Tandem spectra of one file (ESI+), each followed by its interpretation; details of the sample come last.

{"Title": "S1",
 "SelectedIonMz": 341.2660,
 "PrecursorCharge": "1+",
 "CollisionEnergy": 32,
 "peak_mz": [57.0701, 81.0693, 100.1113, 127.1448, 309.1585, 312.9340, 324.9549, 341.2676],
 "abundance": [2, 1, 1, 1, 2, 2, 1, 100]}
Best ion formula, uncertain: C18H38NaO4+. May be an in-source fragment. tR 15.5 min.

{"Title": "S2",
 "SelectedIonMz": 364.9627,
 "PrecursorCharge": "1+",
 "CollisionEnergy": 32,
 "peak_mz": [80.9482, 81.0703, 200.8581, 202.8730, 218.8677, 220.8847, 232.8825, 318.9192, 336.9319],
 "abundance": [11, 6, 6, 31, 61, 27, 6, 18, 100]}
Likely inorganic or metal-containing ion. The spectrum may be mixed. tR 15.5 min.

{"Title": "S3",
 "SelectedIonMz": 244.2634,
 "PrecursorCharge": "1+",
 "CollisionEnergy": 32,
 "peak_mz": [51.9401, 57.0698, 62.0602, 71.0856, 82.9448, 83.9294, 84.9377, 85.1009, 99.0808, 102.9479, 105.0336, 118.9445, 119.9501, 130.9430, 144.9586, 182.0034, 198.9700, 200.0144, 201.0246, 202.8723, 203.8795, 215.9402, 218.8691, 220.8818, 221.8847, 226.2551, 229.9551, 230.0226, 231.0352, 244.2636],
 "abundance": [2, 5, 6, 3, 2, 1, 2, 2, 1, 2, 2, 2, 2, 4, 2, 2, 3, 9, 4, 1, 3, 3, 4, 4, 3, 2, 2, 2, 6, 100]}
Likely formula C15H33NO ([M+H]+, ion C15H34NO+). tR 15.5 min.

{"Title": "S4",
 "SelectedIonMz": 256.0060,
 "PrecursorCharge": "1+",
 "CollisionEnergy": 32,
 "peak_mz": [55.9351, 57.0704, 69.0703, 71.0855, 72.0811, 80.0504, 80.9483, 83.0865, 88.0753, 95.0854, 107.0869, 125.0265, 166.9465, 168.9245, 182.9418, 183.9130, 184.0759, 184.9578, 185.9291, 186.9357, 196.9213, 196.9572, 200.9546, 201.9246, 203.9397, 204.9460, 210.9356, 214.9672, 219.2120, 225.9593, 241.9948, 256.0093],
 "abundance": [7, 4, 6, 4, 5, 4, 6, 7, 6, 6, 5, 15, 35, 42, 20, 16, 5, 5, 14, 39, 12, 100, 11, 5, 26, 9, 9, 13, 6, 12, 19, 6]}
Likely inorganic or metal-containing ion. tR 15.5 min.

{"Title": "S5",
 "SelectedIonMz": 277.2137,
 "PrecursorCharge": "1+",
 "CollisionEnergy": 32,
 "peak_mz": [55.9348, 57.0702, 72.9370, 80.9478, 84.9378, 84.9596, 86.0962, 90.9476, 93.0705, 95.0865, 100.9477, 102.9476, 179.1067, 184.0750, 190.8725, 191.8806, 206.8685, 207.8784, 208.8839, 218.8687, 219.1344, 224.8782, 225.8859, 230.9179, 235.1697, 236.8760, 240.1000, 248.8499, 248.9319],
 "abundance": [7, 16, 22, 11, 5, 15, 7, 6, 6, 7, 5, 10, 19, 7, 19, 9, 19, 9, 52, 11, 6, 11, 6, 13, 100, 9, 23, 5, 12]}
Best ion formula, uncertain: C18H29O2+. The spectrum may be mixed. tR 15.5 min.

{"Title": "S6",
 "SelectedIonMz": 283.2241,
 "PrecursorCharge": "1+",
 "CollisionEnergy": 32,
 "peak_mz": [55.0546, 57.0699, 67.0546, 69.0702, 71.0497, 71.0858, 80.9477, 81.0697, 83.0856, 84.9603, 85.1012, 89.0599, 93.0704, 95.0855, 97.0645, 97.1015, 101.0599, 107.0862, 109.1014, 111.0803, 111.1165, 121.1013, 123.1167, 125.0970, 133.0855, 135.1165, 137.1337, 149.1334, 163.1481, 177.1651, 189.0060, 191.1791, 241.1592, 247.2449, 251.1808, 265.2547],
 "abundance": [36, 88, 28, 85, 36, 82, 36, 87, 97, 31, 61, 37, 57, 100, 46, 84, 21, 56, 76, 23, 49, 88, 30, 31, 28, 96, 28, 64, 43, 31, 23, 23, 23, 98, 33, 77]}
Low-mass fragments fit 89.0599 C4H9O2+, 85.1012 C6H13+, 83.0856 C6H11+, 81.0697 C6H9+, 71.0858 C5H11+, 71.0497 C4H7O+, 69.0702 C5H9+, 67.0546 C5H7+, 57.0699 C4H9+, 55.0546 C4H7+. The spectrum may be mixed. tR 15.5 min.

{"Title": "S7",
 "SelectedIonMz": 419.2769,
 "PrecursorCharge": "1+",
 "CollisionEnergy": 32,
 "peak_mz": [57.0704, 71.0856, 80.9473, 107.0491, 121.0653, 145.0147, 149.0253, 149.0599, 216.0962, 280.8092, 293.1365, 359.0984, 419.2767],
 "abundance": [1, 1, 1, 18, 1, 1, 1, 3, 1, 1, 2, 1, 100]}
Low-mass fragments fit 121.0653 C8H9O+, 107.0491 C7H7O+, 71.0856 C5H11+. Ranked ion formulas (unconfirmed): C23H40NaO5+ 0.28. tR 15.4 min.

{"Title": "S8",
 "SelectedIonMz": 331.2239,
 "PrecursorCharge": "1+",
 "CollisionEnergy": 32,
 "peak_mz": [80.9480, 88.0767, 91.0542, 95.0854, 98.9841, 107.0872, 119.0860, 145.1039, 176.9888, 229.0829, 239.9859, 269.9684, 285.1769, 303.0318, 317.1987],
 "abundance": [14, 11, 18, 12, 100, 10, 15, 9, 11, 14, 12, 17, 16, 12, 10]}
Low-mass fragments fit 119.0860 C9H11+, 95.0854 C7H11+, 91.0542 C7H7+. The spectrum may be mixed. tR 15.5 min.

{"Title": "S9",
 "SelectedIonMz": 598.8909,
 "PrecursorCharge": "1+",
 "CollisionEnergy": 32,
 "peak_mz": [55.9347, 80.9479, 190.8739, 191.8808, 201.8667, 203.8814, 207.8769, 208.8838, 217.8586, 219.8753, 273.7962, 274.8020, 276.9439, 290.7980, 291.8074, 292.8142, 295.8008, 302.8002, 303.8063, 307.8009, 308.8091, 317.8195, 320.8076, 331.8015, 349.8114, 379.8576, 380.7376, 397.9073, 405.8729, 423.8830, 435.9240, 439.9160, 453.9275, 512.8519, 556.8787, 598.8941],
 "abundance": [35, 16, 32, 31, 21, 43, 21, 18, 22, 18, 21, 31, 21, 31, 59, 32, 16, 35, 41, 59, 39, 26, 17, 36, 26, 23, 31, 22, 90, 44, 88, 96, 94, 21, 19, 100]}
Likely inorganic or metal-containing ion. tR 15.5 min.

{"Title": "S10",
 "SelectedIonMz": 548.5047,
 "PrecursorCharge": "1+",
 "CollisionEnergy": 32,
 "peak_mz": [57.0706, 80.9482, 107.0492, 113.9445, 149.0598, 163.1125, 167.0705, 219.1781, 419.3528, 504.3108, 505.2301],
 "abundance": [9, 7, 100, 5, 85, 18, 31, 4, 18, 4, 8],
 "ion": ["C4H9+", "", "C7H7O+", "", "C9H9O2+", "C11H15O+", "C9H11O3+", "", "C27H47O3+", "", ""]}
[M+NH4]+ of C35H62O3; probably Irganox 1076, CCCCCCCCCCCCCCCCCCOC(=O)CCc1cc(C(C)(C)C)c(O)c(C(C)(C)C)c1 or a near isomer. Likely class: Fatty Acyls. tR 15.4 min.
Structure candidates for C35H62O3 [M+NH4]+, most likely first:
  Irganox 1076, CCCCCCCCCCCCCCCCCCOC(=O)CCc1cc(C(C)(C)C)c(O)c(C(C)(C)C)c1 (0.81)
  something else (0.19)

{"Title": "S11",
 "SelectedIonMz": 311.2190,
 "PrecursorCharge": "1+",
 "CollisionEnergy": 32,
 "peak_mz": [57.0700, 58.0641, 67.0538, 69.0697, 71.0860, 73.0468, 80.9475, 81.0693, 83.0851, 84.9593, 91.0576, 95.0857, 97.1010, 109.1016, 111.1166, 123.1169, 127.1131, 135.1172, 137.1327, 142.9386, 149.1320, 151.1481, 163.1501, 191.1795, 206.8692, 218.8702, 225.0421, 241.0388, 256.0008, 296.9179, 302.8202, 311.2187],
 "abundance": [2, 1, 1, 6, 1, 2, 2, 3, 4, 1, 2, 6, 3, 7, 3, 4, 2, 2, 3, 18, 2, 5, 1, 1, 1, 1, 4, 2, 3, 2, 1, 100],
 "ion": ["C4H9+", "", "C5H7+", "C5H9+", "C5H11+", "", "", "C6H9+", "C6H11+", "", "", "C7H11+", "C7H13+", "C8H13+", "C8H15+", "C9H15+", "", "C10H15+", "C10H17+", "", "C11H17+", "C11H19+", "", "C14H23+", "", "", "", "", "", "", "", "precursor"]}
Best ion formula, uncertain: C16H32NaO4+. Another ion of the same compound would help confirm this. The spectrum may be mixed. tR 15.5 min.

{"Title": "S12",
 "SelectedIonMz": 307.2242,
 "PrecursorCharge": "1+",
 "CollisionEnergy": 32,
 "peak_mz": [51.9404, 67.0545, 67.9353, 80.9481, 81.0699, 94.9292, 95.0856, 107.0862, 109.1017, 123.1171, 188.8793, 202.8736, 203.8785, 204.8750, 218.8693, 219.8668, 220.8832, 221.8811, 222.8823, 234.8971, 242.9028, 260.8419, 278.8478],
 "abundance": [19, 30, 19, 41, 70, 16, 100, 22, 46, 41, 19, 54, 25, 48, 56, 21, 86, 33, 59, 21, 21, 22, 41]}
Low-mass fragments fit 123.1171 C9H15+, 109.1017 C8H13+, 107.0862 C8H11+, 95.0856 C7H11+, 81.0699 C6H9+, 67.0545 C5H7+. tR 15.5 min.

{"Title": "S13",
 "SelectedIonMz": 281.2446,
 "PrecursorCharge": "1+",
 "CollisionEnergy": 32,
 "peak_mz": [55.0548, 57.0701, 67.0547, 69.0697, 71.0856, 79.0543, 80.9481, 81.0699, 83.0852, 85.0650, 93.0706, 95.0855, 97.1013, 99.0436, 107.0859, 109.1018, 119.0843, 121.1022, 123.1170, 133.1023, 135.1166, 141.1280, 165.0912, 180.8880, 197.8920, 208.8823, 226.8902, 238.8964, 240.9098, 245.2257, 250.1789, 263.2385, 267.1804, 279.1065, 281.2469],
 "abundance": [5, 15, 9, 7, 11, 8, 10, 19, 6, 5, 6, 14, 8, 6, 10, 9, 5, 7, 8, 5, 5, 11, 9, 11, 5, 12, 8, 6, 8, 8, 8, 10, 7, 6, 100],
 "ion": ["C4H7+", "C4H9+", "C5H7+", "C5H9+", "C5H11+", "C6H7+", "", "C6H9+", "C6H11+", "C5H9O+", "C7H9+", "C7H11+", "C7H13+", "C5H7O2+", "C8H11+", "C8H13+", "", "C9H13+", "C9H15+", "", "C10H15+", "C9H17O+", "", "", "", "", "", "", "", "C18H29+", "", "", "", "", "precursor"]}
Best ion formula, uncertain: C18H33O2+. The spectrum may be mixed. tR 15.4 min.

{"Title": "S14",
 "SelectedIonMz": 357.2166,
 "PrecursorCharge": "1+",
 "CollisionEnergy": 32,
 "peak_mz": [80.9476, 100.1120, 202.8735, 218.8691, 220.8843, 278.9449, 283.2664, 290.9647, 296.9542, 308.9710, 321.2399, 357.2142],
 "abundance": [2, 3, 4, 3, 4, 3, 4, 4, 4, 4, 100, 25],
 "ion": ["", "", "", "", "", "", "", "", "", "", "C18H34NaO3+", "precursor"]}
Best ion formula, uncertain: C18H35ClNaO3+. tR 15.5 min.
Structure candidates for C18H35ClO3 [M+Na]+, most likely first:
  CCCCCCC(O)C(Cl)CCCCCCCCCC(=O)O (0.06)
  CCCCCCC(Cl)C(O)CCCCCCCCCC(=O)O (0.03)
  9-Chloro-10-hydroxyoctadecanoic acid, CCCCCCCCC(O)C(Cl)CCCCCCCC(=O)O (0.03)
  something else (0.88)

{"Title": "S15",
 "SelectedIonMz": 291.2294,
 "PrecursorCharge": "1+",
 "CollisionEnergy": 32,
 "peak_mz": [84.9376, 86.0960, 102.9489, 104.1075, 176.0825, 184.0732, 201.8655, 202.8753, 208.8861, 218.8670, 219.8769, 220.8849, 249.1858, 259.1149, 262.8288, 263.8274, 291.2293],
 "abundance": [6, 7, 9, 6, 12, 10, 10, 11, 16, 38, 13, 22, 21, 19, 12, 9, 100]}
Low-mass fragments fit 104.1075 C5H14NO+, 86.0960 C5H12N+. tR 15.4 min.

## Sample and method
Source: Homo sapiens
MS platform: Thermo Q Exactive HF-X Orbitrap
Preparation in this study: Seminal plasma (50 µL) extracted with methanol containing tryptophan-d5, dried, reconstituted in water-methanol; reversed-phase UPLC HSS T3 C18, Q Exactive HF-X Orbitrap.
Birth outcome: Not-live birth
Material: seminal plasma
Clinical group: low semen quality
This injection: seminal quality: LSQ
Title: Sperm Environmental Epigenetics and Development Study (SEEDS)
